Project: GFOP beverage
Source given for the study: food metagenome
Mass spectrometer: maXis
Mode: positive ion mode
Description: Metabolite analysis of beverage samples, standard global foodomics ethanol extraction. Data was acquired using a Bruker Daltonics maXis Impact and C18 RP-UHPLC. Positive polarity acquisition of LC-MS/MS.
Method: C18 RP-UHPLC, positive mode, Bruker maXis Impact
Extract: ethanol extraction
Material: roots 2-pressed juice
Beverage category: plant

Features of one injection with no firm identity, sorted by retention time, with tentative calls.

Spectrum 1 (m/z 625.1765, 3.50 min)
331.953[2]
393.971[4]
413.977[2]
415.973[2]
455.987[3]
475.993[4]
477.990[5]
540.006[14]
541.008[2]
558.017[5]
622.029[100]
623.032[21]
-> The ion is C28H33O16+. Much of the strong signal is not assigned to this ion.

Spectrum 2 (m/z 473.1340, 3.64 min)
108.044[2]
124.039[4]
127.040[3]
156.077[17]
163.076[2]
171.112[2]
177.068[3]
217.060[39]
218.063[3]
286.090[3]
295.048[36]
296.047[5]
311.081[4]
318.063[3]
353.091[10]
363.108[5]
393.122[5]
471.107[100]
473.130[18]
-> C18H25N4O9S+; most likely C18H24N4O9S as [M+H]+. No structure assigned. Likely class: Benzene and substituted derivatives. A better scan would help confirm this.
Candidates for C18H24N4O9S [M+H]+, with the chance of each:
  15% COc1cc(NS(=O)(=O)c2ccc(NC3OC(CO)C(O)C(O)C3O)cc2)nc(OC)n1 (in silico)
  85% none of these
Peak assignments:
  124.039 C6H6NO2+
  156.077 C6H10N3O2+
  296.047 C15H10N3O2S+
  473.130 precursor

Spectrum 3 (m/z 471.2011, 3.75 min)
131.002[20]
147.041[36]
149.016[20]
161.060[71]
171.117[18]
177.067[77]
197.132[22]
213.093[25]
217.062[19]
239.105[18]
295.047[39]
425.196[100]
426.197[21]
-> Likely Limonin, CC1(C)OC2CC(=O)OCC23C1CC(=O)C1(C)C3CCC2(C)C(c3ccoc3)OC(=O)C3OC321 (C26H30O8, [M+H]+).

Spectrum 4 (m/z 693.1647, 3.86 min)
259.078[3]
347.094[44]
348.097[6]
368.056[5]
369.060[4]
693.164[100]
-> Tentatively COc1cc(-c2oc3cc(O)cc(O)c3c(=O)c2OC2OC(COC3OC(CO)C(O)C(O)C3O)C(O)C(O)C2O)cc(OC)c1O or a related isomer (C29H34O18, [M+Na]+). Likely class: Flavonoids.
Candidates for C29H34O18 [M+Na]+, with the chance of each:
  11% COc1cc(-c2oc3cc(O)c(OC)c(O)c3c(=O)c2OC2OC(COC3OC(CO)C(O)C(O)C3O)C(O)C(O)C2O)ccc1O
  7% COc1cc(-c2oc3cc(O)cc(O)c3c(=O)c2OC2OC(COC3OC(CO)C(O)C(O)C3O)C(O)C(O)C2O)cc(OC)c1O
  82% none of these
Peak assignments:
  259.078 C9H16NaO7+
  347.094 C12H20NaO10+
  369.060 C19H13O8+
  693.164 precursor

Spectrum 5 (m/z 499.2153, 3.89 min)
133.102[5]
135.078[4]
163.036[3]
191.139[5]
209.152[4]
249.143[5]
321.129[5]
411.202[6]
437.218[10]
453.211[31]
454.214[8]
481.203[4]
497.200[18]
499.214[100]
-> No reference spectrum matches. No confident formula. Precursor loses H2O to 481.203, CH2O2 to 453.211. Low-mass fragments fit 133.102 C10H13+.

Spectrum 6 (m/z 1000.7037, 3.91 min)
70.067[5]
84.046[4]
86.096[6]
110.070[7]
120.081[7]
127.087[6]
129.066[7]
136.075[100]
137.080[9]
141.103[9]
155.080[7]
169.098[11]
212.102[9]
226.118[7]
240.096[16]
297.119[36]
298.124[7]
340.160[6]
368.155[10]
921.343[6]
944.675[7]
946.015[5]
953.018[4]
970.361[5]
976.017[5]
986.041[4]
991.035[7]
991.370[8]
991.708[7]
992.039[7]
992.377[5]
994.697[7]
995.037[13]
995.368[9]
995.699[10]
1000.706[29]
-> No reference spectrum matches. No confident formula. Low-mass fragments fit 141.103 C7H13N2O+, 127.087 C6H11N2O+, 120.081 C8H10N+, 110.070 C5H8N3+, 86.096 C5H12N+.

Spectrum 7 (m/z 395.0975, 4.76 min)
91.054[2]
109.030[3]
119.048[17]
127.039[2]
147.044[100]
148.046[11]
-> Tentative composition C18H19O10+.
Peak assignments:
  119.048 C8H7O+
  147.044 C9H7O2+

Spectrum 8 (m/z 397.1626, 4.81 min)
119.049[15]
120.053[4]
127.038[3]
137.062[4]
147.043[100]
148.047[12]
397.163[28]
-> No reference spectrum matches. Ranked ion formulas (unconfirmed): C15H29N2O8S+, score 0.19.

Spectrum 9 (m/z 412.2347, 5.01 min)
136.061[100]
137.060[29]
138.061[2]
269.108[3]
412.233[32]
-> [M+H]+ of C22H29N5O3; best candidate, uncertain: CCCCCC(CC(=O)CCc1ccc(O)c(OC)c1)n1cnc2c(N)ncnc21. Likely class: Imidazopyrimidines.
Candidates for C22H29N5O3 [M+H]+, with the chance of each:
  65% CCCCCC(CC(=O)CCc1ccc(O)c(OC)c1)n1cnc2c(N)ncnc21
  35% none of these
Peak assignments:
  136.061 C5H6N5+
  137.060 C8H9O2+
  412.233 precursor

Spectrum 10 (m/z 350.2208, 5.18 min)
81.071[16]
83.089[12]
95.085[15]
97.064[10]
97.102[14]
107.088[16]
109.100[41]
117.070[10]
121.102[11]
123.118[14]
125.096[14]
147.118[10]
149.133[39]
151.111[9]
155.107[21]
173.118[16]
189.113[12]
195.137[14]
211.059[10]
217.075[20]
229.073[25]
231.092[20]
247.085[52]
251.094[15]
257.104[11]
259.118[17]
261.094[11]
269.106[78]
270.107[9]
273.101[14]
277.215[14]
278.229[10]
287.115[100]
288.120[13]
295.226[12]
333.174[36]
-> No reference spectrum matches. No confident formula. Low-mass fragments fit 173.118 C9H17O3+, 155.107 C9H15O2+, 149.133 C11H17+, 125.096 C8H13O+, 117.070 C9H9+, 109.100 C8H13+, 95.085 C7H11+.

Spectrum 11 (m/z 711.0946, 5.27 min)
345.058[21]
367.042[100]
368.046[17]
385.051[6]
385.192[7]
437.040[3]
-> C34H24NaO16+; most likely C17H12O8 as [2M+Na]+. No structure assigned. Likely class: Flavonoids. This ion alone may not settle the call.

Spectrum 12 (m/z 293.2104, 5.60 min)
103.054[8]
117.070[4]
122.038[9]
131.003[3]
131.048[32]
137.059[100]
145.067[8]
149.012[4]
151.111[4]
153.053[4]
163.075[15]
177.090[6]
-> C18H29O3+; most likely C18H28O3 as [M+H]+. No structure assigned.
Candidates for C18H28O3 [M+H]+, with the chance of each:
  29% [7]-Paradol, CCCCCCCCC(=O)CCc1ccc(O)c(OC)c1
  8% 1-(4-hydroxy-3-methoxyphenyl)-9-methyldecan-3-one, COc1cc(CCC(=O)CCCCCC(C)C)ccc1O
  63% none of these
Peak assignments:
  103.054 C8H7+
  131.048 C9H7O+
  137.059 C8H9O2+
  151.111 C10H15O+
  163.075 C10H11O2+
  177.090 C11H13O2+

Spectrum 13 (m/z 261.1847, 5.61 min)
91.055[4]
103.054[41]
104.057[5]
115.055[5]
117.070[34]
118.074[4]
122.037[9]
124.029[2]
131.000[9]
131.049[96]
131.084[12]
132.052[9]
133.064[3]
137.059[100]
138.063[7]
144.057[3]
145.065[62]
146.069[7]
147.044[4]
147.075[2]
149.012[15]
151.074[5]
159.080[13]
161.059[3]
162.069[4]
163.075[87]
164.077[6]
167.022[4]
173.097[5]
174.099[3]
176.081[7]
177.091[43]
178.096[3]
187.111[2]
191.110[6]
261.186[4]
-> [M+H-H2O]+ of C17H26O3; best candidate, uncertain: Paradol, CCCCCCCC(=O)CCc1ccc(O)c(OC)c1. Likely class: Phenols.
Candidates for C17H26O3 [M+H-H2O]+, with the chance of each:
  67% Paradol, CCCCCCCC(=O)CCc1ccc(O)c(OC)c1
  33% none of these
Peak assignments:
  103.054 C8H7+
  117.070 C9H9+
  131.049 C9H7O+
  137.059 C8H9O2+
  145.065 C10H9O+
  147.044 C9H7O2+
  159.080 C11H11O+
  163.075 C10H11O2+ (C7H14 lost)
  177.091 C11H13O2+ (C6H12 lost)
  261.186 precursor

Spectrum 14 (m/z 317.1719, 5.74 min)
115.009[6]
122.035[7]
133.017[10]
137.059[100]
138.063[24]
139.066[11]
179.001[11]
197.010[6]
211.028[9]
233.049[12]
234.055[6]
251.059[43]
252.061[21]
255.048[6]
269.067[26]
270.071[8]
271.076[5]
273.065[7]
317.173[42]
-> Reads as calcium adduct ion (CaC11H30N2O4Na+).

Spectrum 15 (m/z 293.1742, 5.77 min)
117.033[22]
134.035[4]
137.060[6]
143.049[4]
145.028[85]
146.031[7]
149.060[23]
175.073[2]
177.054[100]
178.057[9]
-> Likely 5-hydroxy-1-(4-hydroxy-3-methoxyphenyl)dec-1-en-3-one, CCCCCC(O)CC(=O)C=Cc1ccc(O)c(OC)c1 (C17H24O4, [M+H]+). Likely class: Cinnamic acids and derivatives.
Candidates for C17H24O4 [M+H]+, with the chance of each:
  71% 5-hydroxy-1-(4-hydroxy-3-methoxyphenyl)dec-1-en-3-one, CCCCCC(O)CC(=O)C=Cc1ccc(O)c(OC)c1
  29% none of these
Peak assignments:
  117.033 C8H5O+
  137.060 C8H9O2+
  145.028 C9H5O2+
  149.060 C9H9O2+
  177.054 C10H9O3+ feruloyl acylium
